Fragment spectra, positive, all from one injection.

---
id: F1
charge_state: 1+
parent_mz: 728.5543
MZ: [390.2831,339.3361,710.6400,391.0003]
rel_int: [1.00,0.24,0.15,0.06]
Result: Tentative composition C41H79NO7P+. Retention 55.9 min.

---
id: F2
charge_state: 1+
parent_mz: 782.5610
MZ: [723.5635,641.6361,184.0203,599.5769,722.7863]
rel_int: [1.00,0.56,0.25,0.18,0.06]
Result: [M+Na]+ of PC 34:1, C42H82NO8P. A better scan would help confirm this. Retention 55.7 min.
Assigned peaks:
  m/z 723.5635 C41H81NaO6P+ (CHNO2 lost)
  m/z 184.0203 C5H7NNaO5+

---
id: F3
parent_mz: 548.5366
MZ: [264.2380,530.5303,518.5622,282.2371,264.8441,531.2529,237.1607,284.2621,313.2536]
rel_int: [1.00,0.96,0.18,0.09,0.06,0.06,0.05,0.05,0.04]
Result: Composition C36H70NO2+; not identified further. A better scan would help confirm this. Some main peaks are unassigned, so the spectrum may be mixed. Retention 56.4 min.

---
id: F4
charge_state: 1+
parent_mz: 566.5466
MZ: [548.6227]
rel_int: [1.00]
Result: Tentative composition C36H72NO3+. Some main peaks are unassigned, so the spectrum may be mixed. Retention 56.4 min.

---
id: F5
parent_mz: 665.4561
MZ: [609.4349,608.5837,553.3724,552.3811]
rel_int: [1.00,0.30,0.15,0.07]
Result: Tentative composition C42H64O4P+. What was isolated is the M+2 isotope of that ion. Retention 56.0 min.

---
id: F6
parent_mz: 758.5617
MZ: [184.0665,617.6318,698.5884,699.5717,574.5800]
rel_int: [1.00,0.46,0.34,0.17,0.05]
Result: Tentative composition C42H81NO8P+. Retention 56.4 min.

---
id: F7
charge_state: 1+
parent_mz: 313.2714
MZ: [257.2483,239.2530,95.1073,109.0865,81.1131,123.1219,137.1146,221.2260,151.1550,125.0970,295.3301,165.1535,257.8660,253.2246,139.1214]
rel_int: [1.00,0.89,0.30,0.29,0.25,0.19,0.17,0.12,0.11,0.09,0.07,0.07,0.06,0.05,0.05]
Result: Tentative composition C19H37O3+. Some main peaks are unassigned, so the spectrum may be mixed. Retention 56.3 min.

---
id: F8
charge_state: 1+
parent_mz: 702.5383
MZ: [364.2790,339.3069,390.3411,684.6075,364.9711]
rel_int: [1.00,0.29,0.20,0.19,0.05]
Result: Composition C39H77NO7P+; not identified further. A better scan would help confirm this. Retention 56.6 min.

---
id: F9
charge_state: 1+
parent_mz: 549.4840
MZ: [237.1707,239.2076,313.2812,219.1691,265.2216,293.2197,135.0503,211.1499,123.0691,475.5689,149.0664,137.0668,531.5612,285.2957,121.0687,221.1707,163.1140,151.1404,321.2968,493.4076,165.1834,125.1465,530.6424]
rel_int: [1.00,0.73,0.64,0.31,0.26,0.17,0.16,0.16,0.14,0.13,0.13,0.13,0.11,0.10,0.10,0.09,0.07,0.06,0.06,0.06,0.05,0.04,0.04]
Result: Composition C35H65O4+; not identified further. A better scan would help confirm this. Retention 56.0 min.

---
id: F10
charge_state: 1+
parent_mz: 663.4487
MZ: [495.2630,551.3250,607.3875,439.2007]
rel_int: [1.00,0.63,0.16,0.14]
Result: Likely Tris(2,4-di-tert-butylphenyl)phosphate, CC(C)(C)c1ccc(OP(=O)(Oc2ccc(C(C)(C)C)cc2C(C)(C)C)Oc2ccc(C(C)(C)C)cc2C(C)(C)C)c(C(C)(C)C)c1 (C42H63O4P, [M+H]+). Likely class: Organic phosphoric acids and derivatives. Retention 55.9 min.
Assigned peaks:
  m/z 607.3875 C38H56O4P+ (C4H8 lost)
  m/z 551.3250 C34H48O4P+
  m/z 495.2630 C30H40O4P+
  m/z 439.2007 C26H32O4P+
Candidates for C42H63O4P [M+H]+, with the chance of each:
  Tris(2,4-di-tert-butylphenyl)phosphate, CC(C)(C)c1ccc(OP(=O)(Oc2ccc(C(C)(C)C)cc2C(C)(C)C)Oc2ccc(C(C)(C)C)cc2C(C)(C)C)c(C(C)(C)C)c1: 80%
  tris(3,5-ditert-butylphenyl) phosphate, CC(C)(C)c1cc(OP(=O)(Oc2cc(C(C)(C)C)cc(C(C)(C)C)c2)Oc2cc(C(C)(C)C)cc(C(C)(C)C)c2)cc(C(C)(C)C)c1: 4%
  not listed: 16%

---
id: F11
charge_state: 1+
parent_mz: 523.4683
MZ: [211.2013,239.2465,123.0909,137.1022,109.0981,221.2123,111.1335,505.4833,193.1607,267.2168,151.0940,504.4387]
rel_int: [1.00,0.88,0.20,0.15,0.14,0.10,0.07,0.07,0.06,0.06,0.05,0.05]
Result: Composition C33H63O4+; not identified further. A better scan would help confirm this. Retention 55.6 min.

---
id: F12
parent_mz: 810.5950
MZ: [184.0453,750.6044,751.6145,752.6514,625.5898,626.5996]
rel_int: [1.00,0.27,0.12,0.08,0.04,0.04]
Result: Tentative composition C46H85NO8P+. A better scan would help confirm this. Retention 56.5 min.

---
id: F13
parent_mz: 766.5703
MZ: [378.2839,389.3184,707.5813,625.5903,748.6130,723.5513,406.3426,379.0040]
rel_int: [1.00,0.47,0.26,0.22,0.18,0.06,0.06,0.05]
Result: Composition C44H81NO7P+; not identified further. A better scan would help confirm this. Retention 56.9 min.

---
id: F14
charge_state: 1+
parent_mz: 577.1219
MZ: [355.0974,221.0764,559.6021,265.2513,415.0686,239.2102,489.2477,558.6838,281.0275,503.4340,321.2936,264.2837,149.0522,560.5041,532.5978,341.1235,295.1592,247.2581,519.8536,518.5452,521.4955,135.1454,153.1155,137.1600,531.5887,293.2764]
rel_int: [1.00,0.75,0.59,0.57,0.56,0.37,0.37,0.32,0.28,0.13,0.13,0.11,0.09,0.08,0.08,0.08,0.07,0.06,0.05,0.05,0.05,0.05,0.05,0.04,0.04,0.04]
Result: Likely siloxane background ion. A better scan would help confirm this. Retention 56.2 min.

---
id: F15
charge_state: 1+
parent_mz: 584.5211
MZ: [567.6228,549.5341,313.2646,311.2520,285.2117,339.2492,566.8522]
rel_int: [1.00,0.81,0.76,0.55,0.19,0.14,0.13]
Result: Tentative composition C35H70NO5+. Some main peaks are unassigned, so the spectrum may be mixed. Retention 56.0 min.

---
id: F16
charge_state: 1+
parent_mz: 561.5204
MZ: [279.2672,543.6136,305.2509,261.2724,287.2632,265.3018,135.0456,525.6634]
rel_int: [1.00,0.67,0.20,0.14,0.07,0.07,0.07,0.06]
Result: Tentative composition C37H69O3+. Retention 55.9 min.

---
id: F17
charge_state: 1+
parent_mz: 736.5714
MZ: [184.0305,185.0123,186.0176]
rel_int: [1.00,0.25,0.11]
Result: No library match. Ranked ion formulas (unconfirmed): C40H84NO6P2+ (score 0.26, explains 100%). Retention 56.7 min.

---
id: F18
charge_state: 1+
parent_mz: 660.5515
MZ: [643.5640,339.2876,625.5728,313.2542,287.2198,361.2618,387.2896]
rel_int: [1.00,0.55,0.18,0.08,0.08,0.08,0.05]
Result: Tentative composition C41H74NO5+. Some main peaks are unassigned, so the spectrum may be mixed. Retention 56.7 min.

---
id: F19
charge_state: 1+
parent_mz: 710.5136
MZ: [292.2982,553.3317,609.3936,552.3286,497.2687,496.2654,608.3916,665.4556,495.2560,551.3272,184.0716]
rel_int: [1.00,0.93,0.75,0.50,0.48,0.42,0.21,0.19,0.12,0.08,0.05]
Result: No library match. Ranked ion formulas (unconfirmed): C38H73NNaO9+ (score 0.13, explains 58%). Mass differences fit C2H7N to 665.4556. Retention 56.1 min.

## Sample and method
Source: Mus musculus
MS platform: LTQ Orbitrap Velos Pro
Sample: time: 7 days; material: lung; method: lipidomics LC-MS/MS positive mode, LTQ Orbitrap Velos Pro
Project: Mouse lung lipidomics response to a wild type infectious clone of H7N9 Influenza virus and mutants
Tags: omics, lipidomics, H7N9
